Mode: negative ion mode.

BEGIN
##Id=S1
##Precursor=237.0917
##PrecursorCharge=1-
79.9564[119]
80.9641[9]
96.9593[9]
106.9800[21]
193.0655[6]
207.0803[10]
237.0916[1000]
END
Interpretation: Composition C8H17N2O4S-; not identified further. A better scan would help confirm this. Eluted at 1.1 min.

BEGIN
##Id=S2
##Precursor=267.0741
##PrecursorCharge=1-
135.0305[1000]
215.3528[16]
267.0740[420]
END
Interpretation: Likely formula C10H12N4O5 ([M-H]-, ion C10H11N4O5-). A better scan would help confirm this. (p = 0.72). Eluted at 1.1 min.
Peak assignments: 267.0740 precursor; 135.0305 C4H7O5-
Chance of each structure for C10H12N4O5 [M-H]-: Inosine, O=c1nc[nH]c2c1ncn2C1OC(CO)C(O)C1O (0.29); Allopurinol riboside, OCC1OC(n2ncc3c(O)ncnc32)C(O)C1O (0.08); none of these (0.63)

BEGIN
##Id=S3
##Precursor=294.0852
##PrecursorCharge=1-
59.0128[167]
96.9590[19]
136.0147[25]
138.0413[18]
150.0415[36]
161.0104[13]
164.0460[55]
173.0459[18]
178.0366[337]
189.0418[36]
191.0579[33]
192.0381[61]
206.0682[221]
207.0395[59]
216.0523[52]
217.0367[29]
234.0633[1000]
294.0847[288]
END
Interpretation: Best ion formula, uncertain: C11H12N5O5-. Another ion of the same compound would help confirm this. (p = 0.72). Eluted at 1.1 min.
Peak assignments: 294.0847 precursor; 234.0633 C9H8N5O3- (loss of C2H4O2); 206.0682 C8H8N5O2- (loss of C3H4O3)

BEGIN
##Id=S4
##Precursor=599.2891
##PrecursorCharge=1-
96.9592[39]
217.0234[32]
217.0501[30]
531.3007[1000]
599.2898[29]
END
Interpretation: Tentatively 5b-Cyprinol sulfate, CC(CCCC(CO)COS(=O)(=O)O)C1CCC2C3C(O)CC4CC(O)CCC4(C)C3CC(O)C12C or a related isomer (C27H48O8S, [M-H+HCOONa]-). Another ion of the same compound would help confirm this. (p = 0.63). Eluted at 1.2 min.

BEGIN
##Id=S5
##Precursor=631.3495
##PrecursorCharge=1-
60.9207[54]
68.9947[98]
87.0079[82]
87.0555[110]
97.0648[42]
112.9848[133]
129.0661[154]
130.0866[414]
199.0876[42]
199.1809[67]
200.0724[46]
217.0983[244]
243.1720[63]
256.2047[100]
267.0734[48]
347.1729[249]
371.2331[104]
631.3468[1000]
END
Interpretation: Best ion formula, uncertain: C31H47N6O8-. (p = 0.66). Eluted at 1.2 min.
Peak assignments: 631.3468 precursor; 267.0734 C10H11N4O5-; 256.2047 C13H26N3O2-; 243.1720 C12H23N2O3-; 217.0983 C12H13N2O2-; 200.0724 C12H10NO2-; 199.0876 C12H11N2O-

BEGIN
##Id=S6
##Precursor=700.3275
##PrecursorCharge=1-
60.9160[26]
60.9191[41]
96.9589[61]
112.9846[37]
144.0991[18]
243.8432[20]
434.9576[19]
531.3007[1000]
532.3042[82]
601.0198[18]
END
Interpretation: No formula scored well. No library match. Eluted at 1.2 min.

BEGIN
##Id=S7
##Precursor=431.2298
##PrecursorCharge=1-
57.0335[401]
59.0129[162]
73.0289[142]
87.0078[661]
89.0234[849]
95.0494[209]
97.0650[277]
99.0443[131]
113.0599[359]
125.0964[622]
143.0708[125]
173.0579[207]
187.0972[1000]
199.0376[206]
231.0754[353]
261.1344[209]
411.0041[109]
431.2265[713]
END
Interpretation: Fragments with one fitting formula: 173.0579 C6H9N2O4-. Formula candidates: C22H31N4O5- 0.31. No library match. Eluted at 1.2 min.

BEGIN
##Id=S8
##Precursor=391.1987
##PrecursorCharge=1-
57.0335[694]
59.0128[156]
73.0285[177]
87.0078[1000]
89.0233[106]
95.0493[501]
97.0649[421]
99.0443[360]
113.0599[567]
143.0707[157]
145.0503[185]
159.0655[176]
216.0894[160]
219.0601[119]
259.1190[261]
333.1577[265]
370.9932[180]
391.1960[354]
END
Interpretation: Formula candidates: C19H27N4O5- 0.37. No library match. Eluted at 1.2 min.

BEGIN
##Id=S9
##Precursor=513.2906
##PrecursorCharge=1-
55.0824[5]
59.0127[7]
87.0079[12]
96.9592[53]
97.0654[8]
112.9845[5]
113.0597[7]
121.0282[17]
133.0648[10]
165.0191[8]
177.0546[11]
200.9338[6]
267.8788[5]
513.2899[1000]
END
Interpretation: Best ion formula, uncertain: C27H45O7S-. Another ion of the same compound would help confirm this. Eluted at 1.3 min.

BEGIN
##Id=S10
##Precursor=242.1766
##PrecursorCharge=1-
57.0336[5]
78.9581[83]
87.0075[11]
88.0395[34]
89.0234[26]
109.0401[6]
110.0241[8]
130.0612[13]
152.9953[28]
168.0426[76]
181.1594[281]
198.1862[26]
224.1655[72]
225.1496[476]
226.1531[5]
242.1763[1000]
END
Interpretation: Composition C13H24NO3-; not identified further. A better scan would help confirm this. Eluted at 1.3 min.

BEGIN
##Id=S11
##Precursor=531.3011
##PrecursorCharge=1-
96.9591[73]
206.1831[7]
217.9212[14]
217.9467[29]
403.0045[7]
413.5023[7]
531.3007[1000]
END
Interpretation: Best ion formula, uncertain: C27H47O8S-. Eluted at 1.3 min.

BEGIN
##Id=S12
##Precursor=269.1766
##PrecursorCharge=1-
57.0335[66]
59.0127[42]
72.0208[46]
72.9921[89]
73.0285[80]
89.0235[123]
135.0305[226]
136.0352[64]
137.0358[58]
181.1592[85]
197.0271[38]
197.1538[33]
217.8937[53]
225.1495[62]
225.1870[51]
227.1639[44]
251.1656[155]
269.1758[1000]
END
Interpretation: Best ion formula, uncertain: C15H25O4-. Eluted at 1.4 min.

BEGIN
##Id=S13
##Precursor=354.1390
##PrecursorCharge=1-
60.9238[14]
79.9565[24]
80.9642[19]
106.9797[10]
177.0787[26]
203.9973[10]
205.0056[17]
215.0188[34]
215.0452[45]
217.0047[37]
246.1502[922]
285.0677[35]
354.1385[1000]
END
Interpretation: Formula candidates: C19H21N3O2P- 0.09. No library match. Eluted at 1.4 min.

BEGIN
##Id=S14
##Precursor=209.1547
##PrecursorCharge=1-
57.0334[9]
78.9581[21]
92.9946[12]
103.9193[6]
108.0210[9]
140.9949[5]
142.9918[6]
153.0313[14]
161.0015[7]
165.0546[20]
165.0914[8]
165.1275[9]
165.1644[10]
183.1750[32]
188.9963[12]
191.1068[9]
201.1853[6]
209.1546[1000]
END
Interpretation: Best ion formula, uncertain: C13H21O2-. Another ion of the same compound would help confirm this. Eluted at 1.4 min.

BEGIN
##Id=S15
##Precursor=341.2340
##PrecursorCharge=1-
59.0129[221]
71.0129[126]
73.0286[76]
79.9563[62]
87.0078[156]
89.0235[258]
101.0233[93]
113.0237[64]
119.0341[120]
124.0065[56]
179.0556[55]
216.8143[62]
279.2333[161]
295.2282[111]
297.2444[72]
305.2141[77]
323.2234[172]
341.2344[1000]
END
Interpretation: Best ion formula, uncertain: C19H33O5-. Eluted at 1.5 min.

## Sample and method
Organism: Danio rerio
Instrument: Thermo Q Exactive HF-X Orbitrap
Run details: method: reversed phase C18, positive/negative switching, lipidomics; material: muscle; time: 4 weeks; genotype: tango2 mutant; chromatography: Reversed phase; ACQUITY UPLC BEH C18 (100 x 2.1mm,1.7um)
Title: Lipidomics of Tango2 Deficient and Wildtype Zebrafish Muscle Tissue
